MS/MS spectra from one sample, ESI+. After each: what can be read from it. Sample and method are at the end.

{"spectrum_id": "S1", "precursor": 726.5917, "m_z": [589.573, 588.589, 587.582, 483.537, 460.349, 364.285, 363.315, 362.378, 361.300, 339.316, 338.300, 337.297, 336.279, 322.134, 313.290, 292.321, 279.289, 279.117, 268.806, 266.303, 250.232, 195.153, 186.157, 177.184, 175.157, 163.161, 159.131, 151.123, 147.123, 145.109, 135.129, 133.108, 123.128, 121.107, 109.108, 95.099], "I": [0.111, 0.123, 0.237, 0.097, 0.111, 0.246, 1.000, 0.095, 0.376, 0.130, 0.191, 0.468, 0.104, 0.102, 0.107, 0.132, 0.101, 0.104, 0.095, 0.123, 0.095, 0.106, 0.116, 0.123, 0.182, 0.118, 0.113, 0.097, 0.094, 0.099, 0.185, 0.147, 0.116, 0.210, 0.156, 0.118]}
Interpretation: By mass alone: 151.123 C9H15N2+, 147.123 C5H15N4O+. Formula: undetermined. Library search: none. Elutes at 770 s.

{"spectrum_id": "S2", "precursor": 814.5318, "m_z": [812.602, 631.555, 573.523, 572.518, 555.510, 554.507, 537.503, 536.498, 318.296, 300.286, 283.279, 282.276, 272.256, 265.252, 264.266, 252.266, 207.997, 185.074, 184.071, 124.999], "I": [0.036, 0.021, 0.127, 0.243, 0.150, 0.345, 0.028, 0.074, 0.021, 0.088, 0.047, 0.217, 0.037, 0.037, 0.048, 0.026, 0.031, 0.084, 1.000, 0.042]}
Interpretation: The ion is C40H81NO13P+. Likely class: Sphingolipids. Confidence 0.99. Elutes at 643 s.
Assigned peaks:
124.999: C2H6O4P+
184.071: C5H15NO4P+
264.266: C18H34N+
282.276: C18H36NO+
300.286: C18H38NO2+
536.498: C34H66NO3+
573.523: C38H69O3+

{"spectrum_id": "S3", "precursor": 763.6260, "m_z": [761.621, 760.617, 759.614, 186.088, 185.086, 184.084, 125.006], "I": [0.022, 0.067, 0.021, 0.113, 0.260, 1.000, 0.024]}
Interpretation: Tentatively the lipid PC O-34:1 (C42H84NO7P, [M+NH4]+). Confidence 0.63. Elutes at 734 s.

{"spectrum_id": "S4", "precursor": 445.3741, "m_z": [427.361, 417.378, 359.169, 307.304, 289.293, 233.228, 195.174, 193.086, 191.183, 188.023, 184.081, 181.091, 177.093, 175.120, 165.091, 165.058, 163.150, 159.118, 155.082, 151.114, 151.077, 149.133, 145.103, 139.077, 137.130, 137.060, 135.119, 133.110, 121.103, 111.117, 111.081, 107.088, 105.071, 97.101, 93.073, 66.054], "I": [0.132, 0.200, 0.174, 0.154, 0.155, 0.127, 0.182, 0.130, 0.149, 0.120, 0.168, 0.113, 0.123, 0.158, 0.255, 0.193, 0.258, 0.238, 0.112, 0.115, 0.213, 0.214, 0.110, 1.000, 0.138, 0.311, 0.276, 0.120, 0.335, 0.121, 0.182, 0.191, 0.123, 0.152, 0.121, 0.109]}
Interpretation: Mass differences fit H2O to 427.361, CO to 417.378. By mass alone: 149.133 C11H17+, 111.117 C8H15+, 111.081 C7H11O+, 97.101 C7H13+. Formula: undetermined. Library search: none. Elutes at 702 s.

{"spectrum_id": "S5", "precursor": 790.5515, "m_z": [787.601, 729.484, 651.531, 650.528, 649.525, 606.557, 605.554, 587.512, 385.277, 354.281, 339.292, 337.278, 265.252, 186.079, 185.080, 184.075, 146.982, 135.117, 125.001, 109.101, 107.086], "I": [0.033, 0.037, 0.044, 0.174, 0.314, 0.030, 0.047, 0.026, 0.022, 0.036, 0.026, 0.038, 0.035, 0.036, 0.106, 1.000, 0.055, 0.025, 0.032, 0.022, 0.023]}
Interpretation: Best ion formula, uncertain: C42H81NO10P+. Likely class: Glycerophospholipids. Confidence 0.76. Elutes at 720 s.
Assigned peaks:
184.075: C12H10NO+
605.554: C36H78O4P+

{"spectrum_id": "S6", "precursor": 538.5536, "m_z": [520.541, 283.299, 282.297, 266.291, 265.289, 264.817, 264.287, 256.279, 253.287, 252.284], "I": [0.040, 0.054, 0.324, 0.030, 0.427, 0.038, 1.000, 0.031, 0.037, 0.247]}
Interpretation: Best ion formula, uncertain: C35H72NO2+. A better scan would help confirm this. Much of the strong signal is not assigned to this ion. Elutes at 768 s.

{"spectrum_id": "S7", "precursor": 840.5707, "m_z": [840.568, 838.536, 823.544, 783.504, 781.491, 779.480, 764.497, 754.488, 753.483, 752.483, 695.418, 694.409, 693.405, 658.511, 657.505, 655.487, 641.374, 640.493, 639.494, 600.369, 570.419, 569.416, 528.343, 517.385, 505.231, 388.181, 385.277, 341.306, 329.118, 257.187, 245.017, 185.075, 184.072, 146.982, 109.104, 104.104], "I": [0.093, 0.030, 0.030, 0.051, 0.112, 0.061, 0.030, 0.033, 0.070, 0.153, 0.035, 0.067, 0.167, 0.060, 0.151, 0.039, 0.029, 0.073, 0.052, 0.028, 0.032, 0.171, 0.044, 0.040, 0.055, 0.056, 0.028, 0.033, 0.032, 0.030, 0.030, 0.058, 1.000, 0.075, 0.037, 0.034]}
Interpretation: Best ion formula, uncertain: C46H83NO10P+. Likely class: Glycerophospholipids. Confidence 0.78. Elutes at 661 s.
Assigned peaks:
146.982: C4H4O4P+
184.072: C5H15NO4P+
528.343: C28H51NO6P+
752.483: C41H71NO9P+
781.491: C43H74O10P+
840.568: precursor

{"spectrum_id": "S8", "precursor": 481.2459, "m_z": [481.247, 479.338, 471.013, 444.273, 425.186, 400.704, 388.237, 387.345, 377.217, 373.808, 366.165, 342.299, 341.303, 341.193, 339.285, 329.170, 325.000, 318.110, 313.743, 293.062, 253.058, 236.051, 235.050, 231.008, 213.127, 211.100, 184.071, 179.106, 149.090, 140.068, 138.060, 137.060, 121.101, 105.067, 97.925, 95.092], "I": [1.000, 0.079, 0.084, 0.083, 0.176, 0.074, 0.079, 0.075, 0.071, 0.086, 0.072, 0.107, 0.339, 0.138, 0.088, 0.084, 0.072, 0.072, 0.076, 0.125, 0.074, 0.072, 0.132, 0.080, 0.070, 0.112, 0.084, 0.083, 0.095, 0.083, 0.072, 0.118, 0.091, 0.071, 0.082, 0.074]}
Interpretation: By mass alone: 149.090 C5H13N2O3+, 121.101 C9H13+. Formula: undetermined. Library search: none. Elutes at 615 s.

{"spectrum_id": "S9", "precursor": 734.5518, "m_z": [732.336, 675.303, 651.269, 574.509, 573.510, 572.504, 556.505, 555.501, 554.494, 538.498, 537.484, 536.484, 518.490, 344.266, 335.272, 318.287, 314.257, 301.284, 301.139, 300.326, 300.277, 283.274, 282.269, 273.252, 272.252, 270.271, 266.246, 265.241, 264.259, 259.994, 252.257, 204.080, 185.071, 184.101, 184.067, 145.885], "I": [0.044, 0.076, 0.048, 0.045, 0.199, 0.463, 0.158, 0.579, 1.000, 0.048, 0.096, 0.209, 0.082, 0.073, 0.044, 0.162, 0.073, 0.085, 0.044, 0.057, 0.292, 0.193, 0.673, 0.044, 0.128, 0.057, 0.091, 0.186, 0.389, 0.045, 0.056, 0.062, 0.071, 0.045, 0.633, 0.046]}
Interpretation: Best ion formula, uncertain: C43H77NO6P+. A better scan would help confirm this. Confidence 0.61. Elutes at 624 s.
Assigned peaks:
204.080: C15H10N+
300.326: C19H42NO+
335.272: C25H35+
518.490: C34H64NO2+
536.484: C37H62NO+
538.498: C37H64NO+
572.504: C37H66NO3+

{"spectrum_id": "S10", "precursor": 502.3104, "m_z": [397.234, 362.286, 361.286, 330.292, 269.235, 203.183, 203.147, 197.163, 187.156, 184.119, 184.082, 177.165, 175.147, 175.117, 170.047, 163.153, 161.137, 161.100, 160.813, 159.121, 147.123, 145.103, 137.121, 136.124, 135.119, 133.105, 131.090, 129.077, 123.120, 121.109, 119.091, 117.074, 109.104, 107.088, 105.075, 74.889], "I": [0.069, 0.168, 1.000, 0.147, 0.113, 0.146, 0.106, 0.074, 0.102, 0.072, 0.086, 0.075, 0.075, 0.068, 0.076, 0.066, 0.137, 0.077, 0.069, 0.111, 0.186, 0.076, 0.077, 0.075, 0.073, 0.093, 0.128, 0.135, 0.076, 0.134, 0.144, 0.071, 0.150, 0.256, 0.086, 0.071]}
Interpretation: By mass alone: 163.153 C6H19N4O+, 147.123 C5H15N4O+. Formula: undetermined. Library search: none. Elutes at 973 s.

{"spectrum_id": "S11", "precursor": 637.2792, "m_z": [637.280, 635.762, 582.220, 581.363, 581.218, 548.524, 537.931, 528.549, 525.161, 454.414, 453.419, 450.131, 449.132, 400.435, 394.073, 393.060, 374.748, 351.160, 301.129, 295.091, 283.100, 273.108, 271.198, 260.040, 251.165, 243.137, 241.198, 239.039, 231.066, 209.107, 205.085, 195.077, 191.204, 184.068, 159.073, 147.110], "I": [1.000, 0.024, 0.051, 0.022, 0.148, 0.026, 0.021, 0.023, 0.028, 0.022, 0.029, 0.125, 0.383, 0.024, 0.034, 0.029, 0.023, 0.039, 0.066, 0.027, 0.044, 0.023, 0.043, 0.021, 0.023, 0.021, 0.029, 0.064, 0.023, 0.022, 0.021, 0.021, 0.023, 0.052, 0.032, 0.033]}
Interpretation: Mass differences fit C4H8 to 581.218. Formula: undetermined. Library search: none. Elutes at 637 s.

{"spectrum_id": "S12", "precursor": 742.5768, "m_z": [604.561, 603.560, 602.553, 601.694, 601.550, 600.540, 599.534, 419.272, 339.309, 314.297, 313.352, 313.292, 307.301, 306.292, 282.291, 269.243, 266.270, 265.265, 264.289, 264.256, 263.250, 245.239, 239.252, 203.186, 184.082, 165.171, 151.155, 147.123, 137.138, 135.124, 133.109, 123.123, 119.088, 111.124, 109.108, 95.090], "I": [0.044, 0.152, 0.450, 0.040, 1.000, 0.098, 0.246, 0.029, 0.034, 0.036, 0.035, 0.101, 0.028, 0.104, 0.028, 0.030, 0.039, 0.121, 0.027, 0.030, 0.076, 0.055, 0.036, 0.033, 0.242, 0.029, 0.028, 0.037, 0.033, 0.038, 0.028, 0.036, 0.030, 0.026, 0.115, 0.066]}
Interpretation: Likely formula C42H80NO7P ([M+H]+, ion C42H81NO7P+). Confidence 0.84. Elutes at 734 s.
Assigned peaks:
599.534: C40H71O3+
601.550: C40H73O3+

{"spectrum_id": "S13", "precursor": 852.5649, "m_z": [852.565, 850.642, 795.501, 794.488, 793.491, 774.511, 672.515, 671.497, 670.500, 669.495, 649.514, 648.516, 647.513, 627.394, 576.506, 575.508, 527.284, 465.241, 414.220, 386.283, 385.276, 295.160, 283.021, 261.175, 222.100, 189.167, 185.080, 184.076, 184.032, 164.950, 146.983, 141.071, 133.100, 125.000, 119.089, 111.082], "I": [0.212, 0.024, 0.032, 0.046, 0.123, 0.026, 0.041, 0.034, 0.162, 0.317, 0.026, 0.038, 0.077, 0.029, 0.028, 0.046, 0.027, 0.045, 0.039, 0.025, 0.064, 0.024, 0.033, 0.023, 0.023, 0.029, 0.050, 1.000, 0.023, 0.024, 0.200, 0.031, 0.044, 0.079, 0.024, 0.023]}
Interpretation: Best ion formula, uncertain: C45H84NNaO10P+. Confidence 0.53. Elutes at 688 s.
Assigned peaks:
133.100: C10H13+
146.983: C4H4O4P+
184.076: C12H10NO+
793.491: C42H75NaO10P+
794.488: C41H74NNaO10P+
852.565: precursor

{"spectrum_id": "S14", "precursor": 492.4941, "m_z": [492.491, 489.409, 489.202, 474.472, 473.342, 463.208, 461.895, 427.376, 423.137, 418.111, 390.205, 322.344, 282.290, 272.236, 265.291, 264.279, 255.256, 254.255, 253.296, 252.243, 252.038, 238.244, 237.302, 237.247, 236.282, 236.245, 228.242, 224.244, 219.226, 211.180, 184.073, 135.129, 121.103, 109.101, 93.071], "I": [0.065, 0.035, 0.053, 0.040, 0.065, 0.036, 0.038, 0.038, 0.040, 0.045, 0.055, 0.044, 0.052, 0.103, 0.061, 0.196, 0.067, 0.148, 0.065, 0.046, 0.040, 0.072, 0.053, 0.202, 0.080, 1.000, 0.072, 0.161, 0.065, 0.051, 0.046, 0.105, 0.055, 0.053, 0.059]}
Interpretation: By mass alone: 109.101 C8H13+, 93.071 C7H9+. Formula: undetermined. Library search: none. Elutes at 736 s.

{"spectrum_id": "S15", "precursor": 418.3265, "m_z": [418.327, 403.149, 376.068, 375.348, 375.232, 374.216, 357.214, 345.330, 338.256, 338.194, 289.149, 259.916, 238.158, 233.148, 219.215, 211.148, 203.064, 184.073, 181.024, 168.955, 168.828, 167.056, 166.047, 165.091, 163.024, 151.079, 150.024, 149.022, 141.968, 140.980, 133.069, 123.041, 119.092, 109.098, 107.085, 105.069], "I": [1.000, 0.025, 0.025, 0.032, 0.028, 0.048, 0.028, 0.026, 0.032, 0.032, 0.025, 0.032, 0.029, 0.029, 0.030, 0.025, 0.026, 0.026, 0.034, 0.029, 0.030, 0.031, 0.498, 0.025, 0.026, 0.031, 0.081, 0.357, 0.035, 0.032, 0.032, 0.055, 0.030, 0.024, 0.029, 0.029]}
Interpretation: Best ion formula, uncertain: C24H45NNaO3+. This ion alone may not settle the call. Confidence 0.88. Elutes at 613 s.
Assigned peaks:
105.069: C8H9+
107.085: C8H11+
123.041: C5H8NaO2+
165.091: C10H13O2+
166.047: C6H9NNaO3+
211.148: C16H19+
233.148: C13H22NaO2+
418.327: precursor

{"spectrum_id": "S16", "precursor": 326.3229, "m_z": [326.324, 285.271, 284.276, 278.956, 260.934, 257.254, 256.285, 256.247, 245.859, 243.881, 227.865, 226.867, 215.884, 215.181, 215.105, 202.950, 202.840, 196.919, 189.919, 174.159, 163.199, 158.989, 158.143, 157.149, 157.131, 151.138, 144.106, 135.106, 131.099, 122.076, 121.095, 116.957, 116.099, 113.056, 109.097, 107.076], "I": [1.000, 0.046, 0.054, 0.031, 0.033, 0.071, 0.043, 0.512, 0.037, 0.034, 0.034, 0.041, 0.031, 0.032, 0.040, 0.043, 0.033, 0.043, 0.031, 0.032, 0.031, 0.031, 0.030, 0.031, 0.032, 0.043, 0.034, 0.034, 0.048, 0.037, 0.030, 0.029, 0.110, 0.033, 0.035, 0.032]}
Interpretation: Mass differences fit C3H6 to 284.276. Formula: undetermined. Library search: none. Elutes at 623 s.

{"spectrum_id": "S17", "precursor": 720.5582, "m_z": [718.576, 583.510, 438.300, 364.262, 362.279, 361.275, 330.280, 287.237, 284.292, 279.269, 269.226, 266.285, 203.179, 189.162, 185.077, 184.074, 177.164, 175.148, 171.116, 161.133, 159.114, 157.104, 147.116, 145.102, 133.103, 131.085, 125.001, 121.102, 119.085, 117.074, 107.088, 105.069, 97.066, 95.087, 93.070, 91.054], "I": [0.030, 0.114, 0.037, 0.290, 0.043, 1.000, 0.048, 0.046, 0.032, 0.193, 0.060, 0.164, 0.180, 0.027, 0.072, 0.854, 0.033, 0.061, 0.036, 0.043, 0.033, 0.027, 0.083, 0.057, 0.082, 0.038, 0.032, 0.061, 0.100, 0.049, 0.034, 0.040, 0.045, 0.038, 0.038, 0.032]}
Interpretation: Likely formula C39H78NO8P ([M+H]+, ion C39H79NO8P+). Confidence 0.83. Elutes at 750 s.
Assigned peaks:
119.085: C9H11+
145.102: C11H13+
147.116: C11H15+
175.148: C13H19+
203.179: C15H23+
266.285: C18H36N+
269.226: C20H29+
279.269: C19H35O+
287.237: C20H31O+
330.280: C22H36NO+

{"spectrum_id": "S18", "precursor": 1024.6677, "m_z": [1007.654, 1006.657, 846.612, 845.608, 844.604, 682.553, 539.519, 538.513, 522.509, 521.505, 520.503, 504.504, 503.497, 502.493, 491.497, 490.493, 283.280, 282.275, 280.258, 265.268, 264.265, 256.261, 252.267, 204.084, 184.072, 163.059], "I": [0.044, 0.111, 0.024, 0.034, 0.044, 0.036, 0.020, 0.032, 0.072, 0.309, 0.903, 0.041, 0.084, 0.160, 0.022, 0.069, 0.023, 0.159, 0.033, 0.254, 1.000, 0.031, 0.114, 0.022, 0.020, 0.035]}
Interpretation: Tentatively iGb3Cer d18:1/16:0, CCCCCCCCCCCCCC=CC(O)C(COC1OC(CO)C(OC2OC(CO)C(O)C(OC3OC(CO)C(O)C(O)C3O)C2O)C(O)C1O)NC(=O)CCCCCCCCCCCCCCC or a related isomer (C52H97NO18, [M+H]+). Likely class: Sphingolipids. Confidence 0.53. Elutes at 616 s.
Assigned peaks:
252.267: C17H34N+
264.265: C18H34N+
282.275: C18H36NO+
490.493: C33H64NO+
502.493: C34H64NO+
844.604: C46H86NO12+
1006.657: C52H96NO17+
1007.654: C52H95O18+
Ranked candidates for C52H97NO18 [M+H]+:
CCCCCCCCCCCCCC=CC(O)C(COC1OC(CO)C(OC2OC(CO)C(OC3OC(CO)C(O)C(O)C3O)C(O)C2O)C(O)C1O)NC(=O)CCCCCCCCCCCCCCC, p=0.14
iGb3Cer d18:1/16:0, CCCCCCCCCCCCCC=CC(O)C(COC1OC(CO)C(OC2OC(CO)C(O)C(OC3OC(CO)C(O)C(O)C3O)C2O)C(O)C1O)NC(=O)CCCCCCCCCCCCCCC, p=0.05
other, p=0.81

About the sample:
Sample origin: Homo sapiens
Acquired on: maXis
Study design: Human gastrointestinal mucosal biopsies and stool were profiled by untargeted LC-MS metabolomics. Aqueous and organic extraction fractions were measured separately.
Run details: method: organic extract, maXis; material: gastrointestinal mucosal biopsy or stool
Study: Human dataset
Repository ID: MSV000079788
